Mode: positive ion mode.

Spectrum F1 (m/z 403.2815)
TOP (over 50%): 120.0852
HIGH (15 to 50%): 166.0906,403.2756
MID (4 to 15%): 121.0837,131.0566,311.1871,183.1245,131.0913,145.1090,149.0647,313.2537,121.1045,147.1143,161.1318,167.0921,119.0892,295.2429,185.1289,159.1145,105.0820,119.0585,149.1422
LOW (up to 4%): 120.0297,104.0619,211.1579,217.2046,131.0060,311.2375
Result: Tentative composition C23H40NaO4+. Another ion of the same compound would help confirm this. Some main peaks are unassigned, so the spectrum may be mixed. tR 7.1 min.

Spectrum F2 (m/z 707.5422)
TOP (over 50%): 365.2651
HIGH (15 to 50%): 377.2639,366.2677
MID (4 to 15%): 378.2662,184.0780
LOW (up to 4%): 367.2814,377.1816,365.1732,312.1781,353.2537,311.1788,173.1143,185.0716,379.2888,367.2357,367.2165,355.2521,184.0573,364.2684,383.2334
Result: Tentative composition C40H76NaO8+. tR 7.0 min.
Annotated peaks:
- 365.2651 C20H38NaO4+
- 377.2639 C21H38NaO4+

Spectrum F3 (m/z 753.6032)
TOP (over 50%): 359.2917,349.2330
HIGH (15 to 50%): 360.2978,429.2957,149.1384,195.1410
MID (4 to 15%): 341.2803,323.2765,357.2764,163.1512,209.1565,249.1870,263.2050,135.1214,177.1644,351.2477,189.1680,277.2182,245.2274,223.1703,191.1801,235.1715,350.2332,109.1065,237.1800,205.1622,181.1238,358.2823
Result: Composition C48H81O6+; not identified further. A better scan would help confirm this. Some main peaks are unassigned, so the spectrum may be mixed. tR 6.4 min.

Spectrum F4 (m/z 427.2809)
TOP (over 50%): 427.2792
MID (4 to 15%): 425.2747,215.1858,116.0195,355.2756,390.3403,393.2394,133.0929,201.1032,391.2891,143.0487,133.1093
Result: Tentative composition C25H40NaO4+. Another ion of the same compound would help confirm this. tR 6.1 min.

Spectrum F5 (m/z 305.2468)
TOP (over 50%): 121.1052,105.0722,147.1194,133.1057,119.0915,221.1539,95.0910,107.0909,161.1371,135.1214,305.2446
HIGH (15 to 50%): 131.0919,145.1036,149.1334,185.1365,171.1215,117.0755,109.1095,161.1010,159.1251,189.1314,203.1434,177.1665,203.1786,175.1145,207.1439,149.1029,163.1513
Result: Composition C20H33O2+; not identified further. Some main peaks are unassigned, so the spectrum may be mixed. tR 7.2 min.

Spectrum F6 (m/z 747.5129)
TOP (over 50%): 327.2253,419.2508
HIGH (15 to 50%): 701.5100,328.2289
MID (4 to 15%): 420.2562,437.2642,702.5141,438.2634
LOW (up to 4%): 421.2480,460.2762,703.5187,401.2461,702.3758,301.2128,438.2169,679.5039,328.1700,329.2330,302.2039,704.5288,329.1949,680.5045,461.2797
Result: Neutral losses: CH2O2 to 701.5100. Formula candidates: C42H71N2O9+ (90% of fragment height). tR 9.5 min.

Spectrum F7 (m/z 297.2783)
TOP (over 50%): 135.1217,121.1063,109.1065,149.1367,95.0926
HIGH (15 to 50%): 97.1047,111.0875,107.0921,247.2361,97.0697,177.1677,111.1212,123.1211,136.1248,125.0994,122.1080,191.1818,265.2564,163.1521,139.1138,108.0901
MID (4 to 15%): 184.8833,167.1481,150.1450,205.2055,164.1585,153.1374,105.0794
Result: Composition C19H37O2+; not identified further. A better scan would help confirm this. Some main peaks are unassigned, so the spectrum may be mixed. tR 8.3 min.

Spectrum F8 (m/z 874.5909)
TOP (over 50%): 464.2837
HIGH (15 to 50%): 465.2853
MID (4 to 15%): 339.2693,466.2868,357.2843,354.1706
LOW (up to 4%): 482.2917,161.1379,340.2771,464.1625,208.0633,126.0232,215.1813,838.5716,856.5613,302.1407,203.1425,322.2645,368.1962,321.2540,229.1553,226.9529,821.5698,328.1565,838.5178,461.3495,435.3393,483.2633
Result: [M+H]+ of C50H83NO9S; a weak lead is CC(CCC(=O)OC1CCC2(C)C(C1)CC(O)C1C2CCC2(C)C(C(C)CCC(=O)NCCS(=O)(=O)O)CCC12)C1CCC2C3C(O)CC4CC(O)CCC4(C)C3CCC12C or something close to it. Class: Steroids and steroid derivatives. tR 8.3 min.
Chance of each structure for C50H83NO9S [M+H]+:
- CC(CCC(=O)OC1CCC2(C)C(CCC3C2CC(O)C2(C)C(C(C)CCC(=O)NCCS(=O)(=O)O)CCC32)C1)C1CCC2C3C(O)CC4CC(O)CCC4(C)C3CCC12C 0.21
- CC(CCC(=O)OC1CCC2(C)C(C1)CC(O)C1C2CCC2(C)C(C(C)CCC(=O)NCCS(=O)(=O)O)CCC12)C1CCC2C3C(O)CC4CC(O)CCC4(C)C3CCC12C 0.15
- CC(CCC(=O)OC1CCC2(C)C(CCC3C2CC(O)C2(C)C(C(C)CCC(=O)NCCS(=O)(=O)O)CCC32)C1)C1CCC2C3CCC4CC(O)CCC4(C)C3CC(O)C12C (in silico) 0.04
- CC(CCC(=O)OC1CC2CC(O)CCC2(C)C2CCC3(C)C(C(C)CCC(=O)NCCS(=O)(=O)O)CCC3C12)C1CCC2C3C(O)CC4CC(O)CCC4(C)C3CCC12C 0.03
- none of these 0.57

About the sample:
Source given for the study: animalia
MS platform: maXis
Preparation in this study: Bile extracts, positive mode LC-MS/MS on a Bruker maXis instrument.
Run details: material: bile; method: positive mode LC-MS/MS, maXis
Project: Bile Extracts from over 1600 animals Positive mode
Tags: Bile Acids, Animals, Bile Salts
Repository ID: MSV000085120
